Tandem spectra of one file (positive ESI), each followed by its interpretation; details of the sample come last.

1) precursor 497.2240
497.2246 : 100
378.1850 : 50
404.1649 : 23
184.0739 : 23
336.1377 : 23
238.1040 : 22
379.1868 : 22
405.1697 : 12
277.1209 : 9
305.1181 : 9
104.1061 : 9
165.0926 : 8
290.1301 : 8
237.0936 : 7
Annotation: Small ions: 104.1061 C5H14NO+. Formula: undetermined. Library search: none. Retention time: 6.0 min.

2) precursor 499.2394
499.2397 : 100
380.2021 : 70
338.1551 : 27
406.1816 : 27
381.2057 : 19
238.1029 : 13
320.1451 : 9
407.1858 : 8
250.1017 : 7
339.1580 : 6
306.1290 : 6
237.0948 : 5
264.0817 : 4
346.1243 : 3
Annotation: [M+H]+ of C31H31FN2O3, probably CC(C)c1c(C(=O)Nc2ccccc2)c(-c2ccccc2)c(-c2ccc(F)cc2)n1CCCCC(=O)O. Estimated probability 0.73. Retention time: 6.0 min.
Annotated peaks: m/z 499.2397 C31H32FN2O3+ (precursor) | m/z 406.1816 C25H25FNO3+ loss of C6H7N | m/z 380.2021 C24H27FNO2+ loss of C7H5NO | m/z 346.1243 C22H17FNO2+ loss of C9H15NO | m/z 338.1551 C21H21FNO2+ loss of C10H11NO | m/z 320.1451 C21H19FNO+ loss of C10H13NO2 | m/z 306.1290 C20H17FNO+ loss of C11H15NO2 | m/z 264.0817 C17H11FNO+ | m/z 250.1017 C17H13FN+ | m/z 238.1029 C16H13FN+
Structure candidates for C31H31FN2O3 [M+H]+, most likely first: 0.73 CC(C)c1c(C(=O)Nc2ccccc2)c(-c2ccccc2)c(-c2ccc(F)cc2)n1CCCCC(=O)O | 0.27 something else

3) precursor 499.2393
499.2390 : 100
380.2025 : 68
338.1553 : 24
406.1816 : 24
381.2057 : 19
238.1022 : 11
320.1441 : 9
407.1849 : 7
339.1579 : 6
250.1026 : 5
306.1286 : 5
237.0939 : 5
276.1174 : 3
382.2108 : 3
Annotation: [M+H]+ of C31H31FN2O3, probably CC(C)c1c(C(=O)Nc2ccccc2)c(-c2ccccc2)c(-c2ccc(F)cc2)n1CCCCC(=O)O. Class: Pyrroles. Estimated probability 0.74. Retention time: 6.0 min.
Annotated peaks: m/z 499.2390 C31H32FN2O3+ (precursor) | m/z 406.1816 C25H25FNO3+ loss of C6H7N | m/z 380.2025 C24H27FNO2+ loss of C7H5NO | m/z 338.1553 C21H21FNO2+ loss of C10H11NO | m/z 320.1441 C21H19FNO+ loss of C10H13NO2 | m/z 306.1286 C20H17FNO+ loss of C11H15NO2 | m/z 276.1174 C19H15FN+ | m/z 250.1026 C17H13FN+ | m/z 238.1022 C16H13FN+
Structure candidates for C31H31FN2O3 [M+H]+, most likely first: 0.74 CC(C)c1c(C(=O)Nc2ccccc2)c(-c2ccccc2)c(-c2ccc(F)cc2)n1CCCCC(=O)O | 0.26 something else

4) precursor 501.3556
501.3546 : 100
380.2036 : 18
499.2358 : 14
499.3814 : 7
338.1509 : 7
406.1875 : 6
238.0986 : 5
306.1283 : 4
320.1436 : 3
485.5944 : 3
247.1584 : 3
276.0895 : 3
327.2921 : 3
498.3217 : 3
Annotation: Best ion formula, uncertain: C29H50NaO5+. Another ion of the same compound would help confirm this. Retention time: 6.1 min.

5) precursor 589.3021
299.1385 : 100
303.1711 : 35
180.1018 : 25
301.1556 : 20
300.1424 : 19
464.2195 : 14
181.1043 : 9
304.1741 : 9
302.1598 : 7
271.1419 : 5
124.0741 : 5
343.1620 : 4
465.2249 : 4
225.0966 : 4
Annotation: Tentatively C=CC1=C(C)C(Cc2[nH]c(Cc3[nH]c(C=C4NC(=O)C(C)=C4CC)c(C)c3CCC(=O)O)c(CCC(=O)O)c2C)NC1=O or a related isomer (C33H40N4O6, [M+H]+). Estimated probability 0.51. Retention time: 6.1 min.
Annotated peaks: m/z 464.2195 C31H30NO3+ loss of C2H11N3O3 | m/z 303.1711 C20H21N3+• | m/z 301.1556 C20H19N3+• | m/z 299.1385 C17H19N2O3+ | m/z 180.1018 C10H14NO2+

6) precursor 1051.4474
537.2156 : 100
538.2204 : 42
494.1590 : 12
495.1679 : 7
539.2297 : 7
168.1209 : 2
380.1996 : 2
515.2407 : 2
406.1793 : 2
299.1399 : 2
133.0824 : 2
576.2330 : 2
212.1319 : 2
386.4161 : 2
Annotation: Best ion formula, uncertain: C62H62F2N4NaO8+. Another ion of the same compound would help confirm this. Much of the strong signal is not assigned to this ion. Retention time: 5.9 min.

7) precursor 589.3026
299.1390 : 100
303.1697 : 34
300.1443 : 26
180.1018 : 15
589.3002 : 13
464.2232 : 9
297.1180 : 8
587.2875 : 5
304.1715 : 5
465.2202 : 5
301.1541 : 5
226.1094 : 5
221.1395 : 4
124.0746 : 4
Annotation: Tentatively C=CC1=C(C)C(Cc2[nH]c(Cc3[nH]c(C=C4NC(=O)C(C)=C4CC)c(C)c3CCC(=O)O)c(CCC(=O)O)c2C)NC1=O or a related isomer (C33H40N4O6, [M+H]+). Estimated probability 0.51. Retention time: 6.1 min.
Annotated peaks: m/z 589.3002 C33H41N4O6+ (precursor) | m/z 303.1697 C17H23N2O3+ | m/z 301.1541 C17H21N2O3+ | m/z 299.1390 C17H19N2O3+ | m/z 297.1180 C12H17N4O5+ | m/z 180.1018 C10H14NO2+

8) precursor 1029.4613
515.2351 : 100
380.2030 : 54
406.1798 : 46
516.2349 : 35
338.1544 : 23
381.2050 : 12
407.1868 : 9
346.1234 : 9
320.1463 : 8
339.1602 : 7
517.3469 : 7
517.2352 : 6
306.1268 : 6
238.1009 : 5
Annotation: Ion C62H63F2N4O8+, likely [2M+H]+ of C31H31FN2O4; structure open. Another ion of the same compound would help confirm this. Estimated probability 0.77. Retention time: 5.9 min.

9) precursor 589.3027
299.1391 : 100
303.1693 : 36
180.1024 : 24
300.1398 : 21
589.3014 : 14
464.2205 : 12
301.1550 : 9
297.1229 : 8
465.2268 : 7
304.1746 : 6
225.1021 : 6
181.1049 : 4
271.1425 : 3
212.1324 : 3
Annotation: Tentatively C=CC1=C(C)C(Cc2[nH]c(Cc3[nH]c(C=C4NC(=O)C(C)=C4CC)c(C)c3CCC(=O)O)c(CCC(=O)O)c2C)NC1=O or a related isomer (C33H40N4O6, [M+H]+). Estimated probability 0.51. Retention time: 6.1 min.
Annotated peaks: m/z 589.3014 C33H41N4O6+ (precursor) | m/z 465.2268 C28H33O6+ loss of C5H8N4 | m/z 464.2205 C31H30NO3+ loss of C2H11N3O3 | m/z 303.1693 C17H23N2O3+ | m/z 301.1550 C17H21N2O3+ | m/z 299.1391 C17H19N2O3+ | m/z 297.1229 C17H17N2O3+ | m/z 225.1021 C14H13N2O+ | m/z 180.1024 C10H14NO2+

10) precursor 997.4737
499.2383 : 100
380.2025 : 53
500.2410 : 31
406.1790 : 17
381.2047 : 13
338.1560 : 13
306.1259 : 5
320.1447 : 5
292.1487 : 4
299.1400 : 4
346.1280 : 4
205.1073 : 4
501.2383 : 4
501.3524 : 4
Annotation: Best ion formula, uncertain: C62H63F2N4O6+. Another ion of the same compound would help confirm this. Estimated probability 0.52. Retention time: 6.0 min.
Annotated peaks: m/z 338.1560 C18H22F2NO3+

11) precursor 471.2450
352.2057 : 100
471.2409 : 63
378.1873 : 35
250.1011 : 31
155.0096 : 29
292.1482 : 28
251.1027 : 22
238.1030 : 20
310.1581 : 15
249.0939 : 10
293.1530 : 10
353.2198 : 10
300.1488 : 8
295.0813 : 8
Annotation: Tentatively CC(O)CCn1c(-c2ccc(F)cc2)c(-c2ccccc2)c(C(=O)Nc2ccccc2)c1C(C)C (C30H31FN2O2, [M+H]+). Class: Pyrroles. Estimated probability 0.55. Retention time: 6.1 min.
Annotated peaks: m/z 471.2409 C30H32FN2O2+ (precursor) | m/z 292.1482 C20H19FN+ loss of C10H13NO2 | m/z 250.1011 C17H13FN+ | m/z 249.0939 C17H12FN+• | m/z 238.1030 C16H13FN+
Structure candidates for C30H31FN2O2 [M+H]+, most likely first: 0.55 CC(O)CCn1c(-c2ccc(F)cc2)c(-c2ccccc2)c(C(=O)Nc2ccccc2)c1C(C)C | 0.45 something else

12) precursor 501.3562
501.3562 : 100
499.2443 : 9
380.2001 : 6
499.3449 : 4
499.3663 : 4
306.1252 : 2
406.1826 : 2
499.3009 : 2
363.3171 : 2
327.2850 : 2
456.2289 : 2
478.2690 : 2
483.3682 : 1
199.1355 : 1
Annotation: Best ion formula, uncertain: C29H50NaO5+. Another ion of the same compound would help confirm this. Retention time: 6.1 min.

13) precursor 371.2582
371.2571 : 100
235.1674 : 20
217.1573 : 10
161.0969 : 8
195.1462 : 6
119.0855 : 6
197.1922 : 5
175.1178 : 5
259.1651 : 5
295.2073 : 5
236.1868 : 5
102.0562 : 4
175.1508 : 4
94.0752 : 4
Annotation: Best ion formula, uncertain: C24H35O3+. Retention time: 5.9 min.

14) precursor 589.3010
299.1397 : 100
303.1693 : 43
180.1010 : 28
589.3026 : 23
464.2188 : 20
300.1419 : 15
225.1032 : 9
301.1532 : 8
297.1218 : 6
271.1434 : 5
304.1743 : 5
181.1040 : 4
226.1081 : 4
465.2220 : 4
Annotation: Tentatively C=CC1=C(C)C(Cc2[nH]c(Cc3[nH]c(C=C4NC(=O)C(C)=C4CC)c(C)c3CCC(=O)O)c(CCC(=O)O)c2C)NC1=O or a related isomer (C33H40N4O6, [M+H]+). Estimated probability 0.51. Retention time: 6.1 min.
Annotated peaks: m/z 589.3026 C33H41N4O6+ (precursor) | m/z 303.1693 C17H23N2O3+ | m/z 301.1532 C17H21N2O3+ | m/z 299.1397 C20H17N3+• | m/z 297.1218 C17H17N2O3+ | m/z 271.1434 C16H19N2O2+ | m/z 180.1010 C10H14NO2+

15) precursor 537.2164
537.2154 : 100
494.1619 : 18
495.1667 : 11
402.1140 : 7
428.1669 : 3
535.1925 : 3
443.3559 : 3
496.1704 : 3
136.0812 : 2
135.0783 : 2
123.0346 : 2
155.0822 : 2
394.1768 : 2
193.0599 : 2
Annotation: Ion C31H31FN2NaO4+, likely [M+Na]+ of C31H31FN2O4; structure open. Another ion of the same compound would help confirm this. Estimated probability 0.79. Retention time: 5.9 min.
Annotated peaks: m/z 537.2154 C31H31FN2NaO4+ (precursor) | m/z 495.1667 C28H25FN2NaO4+ loss of C3H6 | m/z 494.1619 C28H24FN2NaO4+• | m/z 428.1669 C30H21FN2+• | m/z 402.1140 C24H17FNO4+ loss of C7H14NNa | m/z 135.0783 C7H12NaO+ | m/z 123.0346 C6H4FN2+

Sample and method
Organism: Homo sapiens
Mass spectrometer: maXis impact HD
Preparation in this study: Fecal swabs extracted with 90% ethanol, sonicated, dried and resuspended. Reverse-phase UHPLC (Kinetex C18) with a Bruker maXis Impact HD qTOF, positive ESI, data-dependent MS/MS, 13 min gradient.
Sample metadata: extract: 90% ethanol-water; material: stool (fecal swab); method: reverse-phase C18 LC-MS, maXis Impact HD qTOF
Project: American Gut Phase 1 - Metabolomics
